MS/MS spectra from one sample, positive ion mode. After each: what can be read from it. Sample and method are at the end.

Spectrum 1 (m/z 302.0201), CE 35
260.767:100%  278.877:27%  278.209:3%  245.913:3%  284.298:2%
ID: Likely inorganic or metal-containing ion. Elutes at 20.4 min.

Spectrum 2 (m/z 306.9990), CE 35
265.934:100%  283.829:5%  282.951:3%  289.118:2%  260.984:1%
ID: Likely inorganic or metal-containing ion. Elutes at 20.4 min.

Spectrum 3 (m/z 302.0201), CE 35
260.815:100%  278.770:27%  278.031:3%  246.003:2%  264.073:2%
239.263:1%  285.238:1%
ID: Likely inorganic or metal-containing ion. Elutes at 20.4 min.

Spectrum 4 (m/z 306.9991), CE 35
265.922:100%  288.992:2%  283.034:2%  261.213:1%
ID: Likely inorganic or metal-containing ion. This scan alone may not settle the call. Elutes at 20.4 min.

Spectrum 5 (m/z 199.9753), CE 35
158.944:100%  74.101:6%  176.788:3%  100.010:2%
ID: Likely inorganic or metal-containing ion. The spectrum may be mixed. Elutes at 20.4 min.

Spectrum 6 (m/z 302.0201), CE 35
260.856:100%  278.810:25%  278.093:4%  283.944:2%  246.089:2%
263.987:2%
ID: Likely inorganic or metal-containing ion. Elutes at 20.4 min.

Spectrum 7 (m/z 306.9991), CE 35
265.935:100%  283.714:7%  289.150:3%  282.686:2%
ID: Likely inorganic or metal-containing ion. Elutes at 20.5 min.

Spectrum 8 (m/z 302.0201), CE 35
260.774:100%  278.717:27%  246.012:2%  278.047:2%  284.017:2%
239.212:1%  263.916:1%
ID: Likely inorganic or metal-containing ion. Elutes at 20.5 min.

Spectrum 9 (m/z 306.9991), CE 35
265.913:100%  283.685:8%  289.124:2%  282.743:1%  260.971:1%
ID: Likely inorganic or metal-containing ion. Elutes at 20.6 min.

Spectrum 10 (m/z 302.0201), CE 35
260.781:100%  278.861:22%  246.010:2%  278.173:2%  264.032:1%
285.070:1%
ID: Likely inorganic or metal-containing ion. This scan alone may not settle the call. Elutes at 20.6 min.

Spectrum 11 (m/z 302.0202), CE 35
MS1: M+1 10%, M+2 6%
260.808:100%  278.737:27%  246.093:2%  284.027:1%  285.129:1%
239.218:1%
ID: Likely inorganic or metal-containing ion. Elutes at 20.6 min.

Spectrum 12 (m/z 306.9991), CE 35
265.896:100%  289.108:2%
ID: Likely inorganic or metal-containing ion. This scan alone may not settle the call. Elutes at 20.6 min.

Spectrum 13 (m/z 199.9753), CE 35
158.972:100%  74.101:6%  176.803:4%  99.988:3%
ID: Likely inorganic or metal-containing ion. The spectrum may be mixed. Elutes at 20.6 min.

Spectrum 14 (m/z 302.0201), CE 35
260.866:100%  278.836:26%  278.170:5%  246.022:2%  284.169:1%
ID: Likely inorganic or metal-containing ion. Elutes at 20.7 min.

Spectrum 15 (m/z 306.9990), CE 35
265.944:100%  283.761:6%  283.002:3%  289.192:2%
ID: Likely inorganic or metal-containing ion. Elutes at 20.7 min.

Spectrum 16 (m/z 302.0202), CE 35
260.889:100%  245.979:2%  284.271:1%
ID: Likely inorganic or metal-containing ion. This scan alone may not settle the call. Elutes at 20.7 min.

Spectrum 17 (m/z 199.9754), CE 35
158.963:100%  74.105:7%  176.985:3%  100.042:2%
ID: Likely inorganic or metal-containing ion. The spectrum may be mixed. Elutes at 20.7 min.

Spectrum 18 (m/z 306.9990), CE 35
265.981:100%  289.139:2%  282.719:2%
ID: Likely inorganic or metal-containing ion. This scan alone may not settle the call. Elutes at 20.7 min.

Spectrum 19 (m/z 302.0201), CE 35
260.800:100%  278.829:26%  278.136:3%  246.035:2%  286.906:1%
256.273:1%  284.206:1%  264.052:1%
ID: Likely inorganic or metal-containing ion. Elutes at 20.7 min.

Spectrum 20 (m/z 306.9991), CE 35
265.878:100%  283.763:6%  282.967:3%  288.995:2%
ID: Likely inorganic or metal-containing ion. Elutes at 20.8 min.

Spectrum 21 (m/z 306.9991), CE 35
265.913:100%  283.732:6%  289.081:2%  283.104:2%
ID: Likely inorganic or metal-containing ion. Elutes at 20.9 min.

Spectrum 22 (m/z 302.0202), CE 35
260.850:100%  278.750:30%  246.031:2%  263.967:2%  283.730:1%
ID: Likely inorganic or metal-containing ion. Elutes at 20.9 min.

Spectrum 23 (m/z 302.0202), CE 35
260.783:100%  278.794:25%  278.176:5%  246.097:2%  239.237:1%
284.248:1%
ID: Likely inorganic or metal-containing ion. This scan alone may not settle the call. Elutes at 20.9 min.

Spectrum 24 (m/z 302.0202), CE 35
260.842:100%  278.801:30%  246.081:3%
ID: Likely inorganic or metal-containing ion. This scan alone may not settle the call. Elutes at 20.9 min.

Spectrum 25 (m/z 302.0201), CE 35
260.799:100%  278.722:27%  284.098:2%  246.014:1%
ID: Likely inorganic or metal-containing ion. Elutes at 21.0 min.

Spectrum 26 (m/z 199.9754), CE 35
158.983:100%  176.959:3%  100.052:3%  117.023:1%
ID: Likely inorganic or metal-containing ion. The spectrum may be mixed. Elutes at 21.0 min.

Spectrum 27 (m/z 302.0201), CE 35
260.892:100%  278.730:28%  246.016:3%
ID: Likely inorganic or metal-containing ion. This scan alone may not settle the call. Elutes at 21.0 min.

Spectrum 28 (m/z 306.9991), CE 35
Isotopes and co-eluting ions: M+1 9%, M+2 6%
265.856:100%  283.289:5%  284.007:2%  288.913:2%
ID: Likely inorganic or metal-containing ion. Elutes at 21.1 min.

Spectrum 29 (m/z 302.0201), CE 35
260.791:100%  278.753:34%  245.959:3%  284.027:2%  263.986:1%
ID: Likely inorganic or metal-containing ion. This scan alone may not settle the call. Elutes at 21.1 min.

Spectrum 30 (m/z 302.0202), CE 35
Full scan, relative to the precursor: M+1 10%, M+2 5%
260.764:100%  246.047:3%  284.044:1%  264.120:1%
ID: Likely inorganic or metal-containing ion. Elutes at 21.1 min.

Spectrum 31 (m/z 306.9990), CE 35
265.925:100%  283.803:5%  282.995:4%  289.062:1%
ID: Likely inorganic or metal-containing ion. Elutes at 21.2 min.

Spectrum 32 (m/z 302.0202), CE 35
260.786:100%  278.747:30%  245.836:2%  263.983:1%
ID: Likely inorganic or metal-containing ion. This scan alone may not settle the call. Elutes at 21.2 min.

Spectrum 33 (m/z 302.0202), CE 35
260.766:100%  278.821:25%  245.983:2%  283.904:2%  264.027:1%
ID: Likely inorganic or metal-containing ion. Elutes at 21.2 min.

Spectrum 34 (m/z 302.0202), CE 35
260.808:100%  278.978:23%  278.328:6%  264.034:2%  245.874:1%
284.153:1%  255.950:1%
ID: Likely inorganic or metal-containing ion. Elutes at 21.3 min.

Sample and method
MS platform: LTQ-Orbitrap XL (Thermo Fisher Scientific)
This injection: blank or medium control
Dataset: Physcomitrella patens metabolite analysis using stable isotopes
